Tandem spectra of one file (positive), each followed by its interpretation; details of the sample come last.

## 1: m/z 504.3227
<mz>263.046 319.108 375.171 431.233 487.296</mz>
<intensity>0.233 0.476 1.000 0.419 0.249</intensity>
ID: [M+NH4]+ of C29H43O4P; best candidate, uncertain: CC(C)(C)c1cc2c(c(C(C)(C)C)c1)OP(=O)(O)Oc1c(cc(C(C)(C)C)cc1C(C)(C)C)C2. (p = 0.63). RT = 6.2 min.
Possible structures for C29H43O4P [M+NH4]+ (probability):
  CC(C)(C)c1cc2c(c(C(C)(C)C)c1)OP(=O)(O)Oc1c(cc(C(C)(C)C)cc1C(C)(C)C)C2, p=63%
  other, p=37%
Annotated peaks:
  487.296 C29H44O4P+
  431.233 C25H36O4P+
  375.171 C21H28O4P+
  319.108 C17H20O4P+
  263.046 C13H12O4P+

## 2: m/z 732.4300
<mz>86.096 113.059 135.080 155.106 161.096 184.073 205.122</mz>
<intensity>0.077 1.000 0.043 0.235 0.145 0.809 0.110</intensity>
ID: Tentative formulas, best first: C40H62NO11+ 0.57. Under C40H62NO11+: fragment formulas: 205.122 C13H17O2+, 161.096 C11H13O+, 155.106 C9H15O2+, 135.080 C9H11O+, 113.059 C6H9O2+, 86.096 C5H12N+. RT = 6.3 min

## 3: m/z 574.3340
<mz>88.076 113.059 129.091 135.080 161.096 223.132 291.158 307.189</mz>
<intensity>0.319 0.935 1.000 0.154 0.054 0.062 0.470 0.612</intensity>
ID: Low-mass fragments fit 135.080 C9H11O+, 129.091 C7H13O2+, 113.059 C6H9O2+, 88.076 C4H10NO+. Tentative formulas, best first: C32H48NO8+ 0.26. RT = 6.2 min

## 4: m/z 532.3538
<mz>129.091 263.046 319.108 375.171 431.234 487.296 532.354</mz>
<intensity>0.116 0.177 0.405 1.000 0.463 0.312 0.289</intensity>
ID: Precursor loses C2H7N to 487.296. Low-mass fragments fit 129.091 C7H13O2+. Tentative formulas, best first: C31H51NO4P+ 0.30. RT = 6.1 min

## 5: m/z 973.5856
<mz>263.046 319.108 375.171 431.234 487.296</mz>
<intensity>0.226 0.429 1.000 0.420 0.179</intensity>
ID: Ion formula probably C58H87O8P2+. (p = 0.83). RT = 6.1 min.
Possible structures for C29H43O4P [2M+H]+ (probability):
  CC(C)(C)c1cc2c(c(C(C)(C)C)c1)OP(=O)(O)Oc1c(cc(C(C)(C)C)cc1C(C)(C)C)C2, p=30%
  other, p=70%
Annotated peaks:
  431.234 C25H36O4P+
  375.171 C21H28O4P+
  319.108 C17H20O4P+
  263.046 C13H12O4P+

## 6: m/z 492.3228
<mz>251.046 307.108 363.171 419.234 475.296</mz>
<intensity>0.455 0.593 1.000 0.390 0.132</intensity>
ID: [M+NH4]+ of C28H43O4P; best candidate, uncertain: bis(2,4-ditert-butylphenyl) hydrogen phosphate, CC(C)(C)c1ccc(OP(=O)(O)Oc2ccc(C(C)(C)C)cc2C(C)(C)C)c(C(C)(C)C)c1. Likely class: Organic phosphoric acids and derivatives. (p = 0.64). RT = 6.3 min.
Possible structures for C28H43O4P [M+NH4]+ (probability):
  bis(2,4-ditert-butylphenyl) hydrogen phosphate, CC(C)(C)c1ccc(OP(=O)(O)Oc2ccc(C(C)(C)C)cc2C(C)(C)C)c(C(C)(C)C)c1, p=64%
  bis(2,6-ditert-butylphenyl) hydrogen phosphate, CC(C)(C)c1cccc(C(C)(C)C)c1OP(=O)(O)Oc1c(C(C)(C)C)cccc1C(C)(C)C, p=4%
  bis(3,5-ditert-butylphenyl) hydrogen phosphate, CC(C)(C)c1cc(OP(=O)(O)Oc2cc(C(C)(C)C)cc(C(C)(C)C)c2)cc(C(C)(C)C)c1, p=3%
  other, p=29%
Annotated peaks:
  475.296 C28H44O4P+
  419.234 C24H36O4P+
  363.171 C20H28O4P+
  307.108 C16H20O4P+
  251.046 C12H12O4P+

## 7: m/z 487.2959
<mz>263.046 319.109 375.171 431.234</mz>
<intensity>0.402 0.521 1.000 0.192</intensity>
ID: [M+H]+ of C29H43O4P; best candidate, uncertain: CC(C)(C)c1cc2c(c(C(C)(C)C)c1)OP(=O)(O)Oc1c(cc(C(C)(C)C)cc1C(C)(C)C)C2. (p = 0.54). RT = 6.4 min.
Possible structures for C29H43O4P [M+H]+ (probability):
  CC(C)(C)c1cc2c(c(C(C)(C)C)c1)OP(=O)(O)Oc1c(cc(C(C)(C)C)cc1C(C)(C)C)C2, p=54%
  CC(C)(C)c1ccc2c(C(C)(C)C)c1Cc1c(C(C)(C)C)ccc(c1C(C)(C)C)OP(=O)(O)O2, p=4%
  COP1(=O)Oc2c(cc(C(C)(C)C)cc2C(C)(C)C)-c2cc(C(C)(C)C)cc(C(C)(C)C)c2O1, p=4%
  CC(C)(C)c1cc2c(c(C(C)(C)C)c1)Cc1c(cc(C(C)(C)C)cc1C(C)(C)C)OP(=O)(O)O2, p=4%
  other, p=34%
Annotated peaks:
  431.234 C25H36O4P+
  375.171 C21H28O4P+
  319.109 C17H20O4P+
  263.046 C13H12O4P+

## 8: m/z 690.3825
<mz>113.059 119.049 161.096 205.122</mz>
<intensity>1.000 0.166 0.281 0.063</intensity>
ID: Tentatively C=C(C)C(=O)OCCOCCOCCOCCOc1ccc(C(C)(C)c2ccc(OCCOCCOCCOC(=O)C(=C)C)cc2)cc1 or a related isomer (C37H52O11, [M+NH4]+). (p = 0.52). RT = 6.0 min.
Possible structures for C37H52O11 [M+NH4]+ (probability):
  C=C(C)C(=O)OCCOCCOCCOCCOc1ccc(C(C)(C)c2ccc(OCCOCCOCCOC(=O)C(=C)C)cc2)cc1, p=31%
  other, p=69%
Annotated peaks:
  205.122 C13H17O2+
  161.096 C11H13O+
  119.049 C8H7O+
  113.059 C6H9O2+

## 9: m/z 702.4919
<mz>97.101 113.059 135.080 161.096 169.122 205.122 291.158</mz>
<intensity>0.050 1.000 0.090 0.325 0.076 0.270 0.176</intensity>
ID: Ion formula probably C41H68NO8+. (p = 0.68). RT = 6.5 min.
Annotated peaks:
  291.158 C17H23O4+
  205.122 C13H17O2+
  169.122 C10H17O2+
  161.096 C11H13O+
  135.080 C9H11O+
  113.059 C6H9O2+
  97.101 C7H13+

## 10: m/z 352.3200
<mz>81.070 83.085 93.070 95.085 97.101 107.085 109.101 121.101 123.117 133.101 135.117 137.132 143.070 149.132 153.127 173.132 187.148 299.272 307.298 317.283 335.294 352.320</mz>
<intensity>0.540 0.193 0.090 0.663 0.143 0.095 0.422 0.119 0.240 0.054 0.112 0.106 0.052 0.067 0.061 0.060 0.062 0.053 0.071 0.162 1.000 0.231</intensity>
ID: A weak lead: FA 22:3, C22H38O2, [M+NH4]+. (p = 0.55). RT = 6.1 min.
Annotated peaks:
  352.320 precursor
  335.294 C22H39O2+
  317.283 C22H37O+
  307.298 C21H39O+
  299.272 C22H35+
  187.148 C14H19+
  173.132 C13H17+
  153.127 C10H17O+
  149.132 C11H17+
  137.132 C10H17+
  135.117 C10H15+
  133.101 C10H13+
  123.117 C9H15+
  121.101 C9H13+
  109.101 C8H13+
  107.085 C8H11+
  97.101 C7H13+
  95.085 C7H11+
  93.070 C7H9+
  83.085 C6H11+
  81.070 C6H9+

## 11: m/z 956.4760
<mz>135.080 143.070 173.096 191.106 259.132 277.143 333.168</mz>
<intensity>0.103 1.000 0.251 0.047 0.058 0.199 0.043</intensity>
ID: Ion C54H70NO14+, likely [M+NH4]+ of C54H66O14; structure open. (p = 0.79). RT = 6.2 min.
Annotated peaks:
  333.168 C19H25O5+
  277.143 C16H21O4+
  259.132 C16H19O3+
  191.106 C12H15O2+
  173.096 C12H13O+
  143.070 C7H11O3+
  135.080 C9H11O+

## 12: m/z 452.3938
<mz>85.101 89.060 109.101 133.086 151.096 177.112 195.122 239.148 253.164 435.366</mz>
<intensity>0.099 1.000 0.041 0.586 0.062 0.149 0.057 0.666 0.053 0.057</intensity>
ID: Likely CCCCCCCCCCCCCCOCCOCCOCCOCCOCCO or a close isomer (C24H50O6, [M+NH4]+). (p = 0.73). RT = 6.4 min.
Possible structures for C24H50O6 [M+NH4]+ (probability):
  CCCCCCCCCCCCCCOCCOCCOCCOCCOCCO, p=73%
  other, p=27%
Annotated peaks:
  435.366 C24H51O6+
  253.164 C11H25O6+
  239.148 C10H23O6+
  195.122 C8H19O5+
  151.096 C6H15O4+
  109.101 C8H13+
  85.101 C6H13+

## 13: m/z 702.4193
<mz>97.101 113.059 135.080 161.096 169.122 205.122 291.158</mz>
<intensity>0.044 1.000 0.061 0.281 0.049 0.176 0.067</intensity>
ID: Ion formula probably C39H60NO10+. (p = 0.51). RT = 6.5 min.
Annotated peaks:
  291.158 C17H23O4+
  205.122 C13H17O2+
  169.122 C10H17O2+
  161.096 C11H13O+
  135.080 C9H11O+
  113.059 C6H9O2+
  97.101 C7H13+

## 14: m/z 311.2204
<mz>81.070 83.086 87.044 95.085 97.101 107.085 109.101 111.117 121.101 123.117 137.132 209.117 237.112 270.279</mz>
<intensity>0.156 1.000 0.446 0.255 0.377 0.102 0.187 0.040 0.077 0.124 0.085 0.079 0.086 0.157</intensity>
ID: Ion C18H31O4+, likely [M+H]+ of C18H30O4; structure open. (p = 0.71). RT = 6.4 min.
Possible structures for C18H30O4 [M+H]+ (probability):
  10-(2-methylprop-2-enoyloxy)decyl 2-methylprop-2-enoate, C=C(C)C(=O)OCCCCCCCCCCOC(=O)C(=C)C, p=26%
  C=C(C)C(=O)OCCC(CCCCC)CCOC(=O)C(=C)C, p=3%
  C=C(C)C(=O)OCC(CCC)(CCCC)COC(=O)C(=C)C, p=3%
  other, p=68%
Annotated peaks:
  209.117 C12H17O3+
  137.132 C10H17+
  123.117 C9H15+
  121.101 C9H13+
  111.117 C8H15+
  109.101 C8H13+
  107.085 C8H11+
  97.101 C7H13+
  95.085 C7H11+
  87.044 C4H7O2+
  83.086 C6H11+
  81.070 C6H9+

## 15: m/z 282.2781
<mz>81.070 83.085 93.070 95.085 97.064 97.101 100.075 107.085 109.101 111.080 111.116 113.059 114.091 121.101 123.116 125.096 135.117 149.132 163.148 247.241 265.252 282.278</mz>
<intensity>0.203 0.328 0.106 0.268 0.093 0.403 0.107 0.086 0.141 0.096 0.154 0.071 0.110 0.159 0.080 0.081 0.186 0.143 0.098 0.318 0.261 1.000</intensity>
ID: A weak lead: FA 18:1 amide, C18H35NO, [M+H]+. (p = 0.52). RT = 6.3 min.
Annotated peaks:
  282.278 precursor
  265.252 C18H33O+
  247.241 C18H31+
  149.132 C11H17+
  135.117 C10H15+
  125.096 C8H13O+
  123.116 C9H15+
  121.101 C9H13+
  114.091 C6H12NO+
  111.116 C8H15+
  111.080 C7H11O+
  109.101 C8H13+
  107.085 C8H11+
  100.075 C5H10NO+
  97.101 C7H13+
  97.064 C6H9O+
  95.085 C7H11+
  93.070 C7H9+
  83.085 C6H11+
  81.070 C6H9+

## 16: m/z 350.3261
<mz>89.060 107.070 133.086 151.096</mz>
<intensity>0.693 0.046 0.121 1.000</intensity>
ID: Tentatively 2-[2-(2-tridecoxyethoxy)ethoxy]ethanol, CCCCCCCCCCCCCOCCOCCOCCO or a related isomer (C19H40O4, [M+NH4]+). (p = 0.50). RT = 6.1 min.
Possible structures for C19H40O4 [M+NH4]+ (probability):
  2-[2-(2-tridecoxyethoxy)ethoxy]ethanol, CCCCCCCCCCCCCOCCOCCOCCO, p=50%
  2-[2-(2-tridecan-2-yloxyethoxy)ethoxy]ethanol, CCCCCCCCCCCC(C)OCCOCCOCCO, p=9%
  other, p=41%
Annotated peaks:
  151.096 C6H15O4+
  107.070 C4H11O3+

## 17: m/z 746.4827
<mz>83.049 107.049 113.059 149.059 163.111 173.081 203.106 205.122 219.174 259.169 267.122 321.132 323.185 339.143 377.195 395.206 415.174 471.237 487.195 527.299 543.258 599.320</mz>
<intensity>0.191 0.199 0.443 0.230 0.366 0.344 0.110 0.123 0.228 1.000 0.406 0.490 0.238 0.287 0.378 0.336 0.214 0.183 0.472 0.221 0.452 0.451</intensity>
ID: Ion C42H68NO10+, likely [M+NH4]+ of C42H64O10; structure open. (p = 0.88). RT = 6.4 min.
Possible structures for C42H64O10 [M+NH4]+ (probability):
  CC(C)(C)c1cc(CCC(=O)OCC(CO)(COC(=O)CCO)COC(=O)CCc2cc(C(C)(C)C)c(O)c(C(C)(C)C)c2)cc(C(C)(C)C)c1O (in silico), p=6%
  CC(C)(C)c1cc(CCC(=O)OCC(CO)(COCCC(=O)O)COC(=O)CCc2cc(C(C)(C)C)c(O)c(C(C)(C)C)c2)cc(C(C)(C)C)c1O (in silico), p=6%
  other, p=88%
Annotated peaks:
  527.299 C31H43O7+
  471.237 C27H35O7+
  415.174 C23H27O7+
  395.206 C21H31O7+
  377.195 C21H29O6+
  339.143 C17H23O7+
  323.185 C18H27O5+
  321.132 C17H21O6+
  267.122 C14H19O5+
  259.169 C17H23O2+
  219.174 C15H23O+
  205.122 C13H17O2+
  203.106 C13H15O2+
  173.081 C8H13O4+
  163.111 C11H15O+
  149.059 C9H9O2+
  113.059 C6H9O2+
  107.049 C7H7O+
  83.049 C5H7O+

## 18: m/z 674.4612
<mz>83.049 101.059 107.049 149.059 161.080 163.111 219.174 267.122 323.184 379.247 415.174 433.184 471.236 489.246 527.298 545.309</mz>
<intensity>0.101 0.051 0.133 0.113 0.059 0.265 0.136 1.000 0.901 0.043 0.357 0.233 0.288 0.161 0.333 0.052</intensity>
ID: Likely CC(C)(C)c1cc(CCC(=O)OCC(CO)(CO)COC(=O)CCc2cc(C(C)(C)C)c(O)c(C(C)(C)C)c2)cc(C(C)(C)C)c1O (C39H60O8, [M+NH4]+). (p = 0.77). RT = 6.5 min.
Possible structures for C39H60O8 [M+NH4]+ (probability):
  CC(C)(C)c1cc(CCC(=O)OCC(CO)(CO)COC(=O)CCc2cc(C(C)(C)C)c(O)c(C(C)(C)C)c2)cc(C(C)(C)C)c1O, p=77%
  other, p=23%
Annotated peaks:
  545.309 C31H45O8+
  489.246 C27H37O8+
  433.184 C23H29O8+
  379.247 C22H35O5+
  323.184 C18H27O5+
  267.122 C14H19O5+
  219.174 C15H23O+ from *Cc1cc(C(C)(C)C)c(O)c(C(C)(C)C)c1
  163.111 C11H15O+
  161.080 C7H13O4+
  149.059 C9H9O2+
  107.049 C7H7O+ hydroxybenzyl
  101.059 C5H9O2+
  83.049 C5H7O+

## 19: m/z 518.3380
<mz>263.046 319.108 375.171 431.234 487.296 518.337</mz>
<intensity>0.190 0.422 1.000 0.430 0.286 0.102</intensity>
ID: Precursor loses CH5N to 487.296. Tentative formulas, best first: C30H49NO4P+ 0.42. RT = 6.4 min

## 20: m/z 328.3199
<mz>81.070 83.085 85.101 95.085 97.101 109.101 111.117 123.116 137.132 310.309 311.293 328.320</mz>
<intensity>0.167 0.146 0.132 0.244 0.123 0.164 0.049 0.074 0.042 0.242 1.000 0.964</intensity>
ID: Likely NAE 18:0, CCCCCCCCCCCCCCCCCC(=O)NCCO or a close isomer (C20H41NO2, [M+H]+). Likely class: Organonitrogen compounds. (p = 0.82). RT = 6.5 min.
Possible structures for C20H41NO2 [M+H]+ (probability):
  NAE 18:0, CCCCCCCCCCCCCCCCCC(=O)NCCO, p=82%
  other, p=18%
Annotated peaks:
  328.320 precursor
  311.293 C20H39O2+
  310.309 C20H40NO+
  137.132 C10H17+
  123.116 C9H15+
  111.117 C8H15+
  109.101 C8H13+
  97.101 C7H13+
  95.085 C7H11+
  85.101 C6H13+
  83.085 C6H11+
  81.070 C6H9+

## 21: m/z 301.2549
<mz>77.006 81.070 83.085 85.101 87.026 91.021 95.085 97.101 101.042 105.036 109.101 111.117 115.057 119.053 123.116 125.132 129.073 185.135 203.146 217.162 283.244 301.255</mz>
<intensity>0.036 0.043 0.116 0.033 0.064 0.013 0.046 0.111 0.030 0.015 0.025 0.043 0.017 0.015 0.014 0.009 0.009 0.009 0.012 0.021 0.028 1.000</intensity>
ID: Ion C18H37OS+, likely [M+H]+ of C18H36OS; structure open. (p = 0.75). RT = 6.4 min.
Annotated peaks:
  301.255 precursor
  283.244 C18H35S+
  217.162 C12H25OS+
  203.146 C11H23OS+
  185.135 C11H21S+
  129.073 C7H13S+
  125.132 C9H17+
  123.116 C9H15+
  119.053 C5H11OS+
  115.057 C6H11S+
  111.117 C8H15+
  109.101 C8H13+
  105.036 C4H9OS+
  101.042 C5H9S+
  97.101 C7H13+
  95.085 C7H11+
  91.021 C3H7OS+
  87.026 C4H7S+
  85.101 C6H13+
  83.085 C6H11+
  81.070 C6H9+
  77.006 C2H5OS+

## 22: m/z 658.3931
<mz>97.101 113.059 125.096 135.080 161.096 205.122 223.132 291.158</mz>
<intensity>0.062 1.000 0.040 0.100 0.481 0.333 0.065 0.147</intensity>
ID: Tentative formulas, best first: C37H56NO9+ 0.73. If right, neutral C37H52O9, [M+NH4]+. Under C37H56NO9+: peaks explained: 291.158 C17H23O4+, 223.132 C13H19O3+, 205.122 C13H17O2+, 161.096 C11H13O+, 135.080 C9H11O+, 125.096 C8H13O+, 113.059 C6H9O2+, 97.101 C7H13+. RT = 6.5 min

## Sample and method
Organism or sample type: Homo sapiens
MS platform: Q Exactive
Clinical group: no disease reported
Material: tooth powder
Method: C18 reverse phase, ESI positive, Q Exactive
Extract: methanol-water (1:1)
Data set: phase2 1000 teeth
Keywords: Teeth, Stains
Accession: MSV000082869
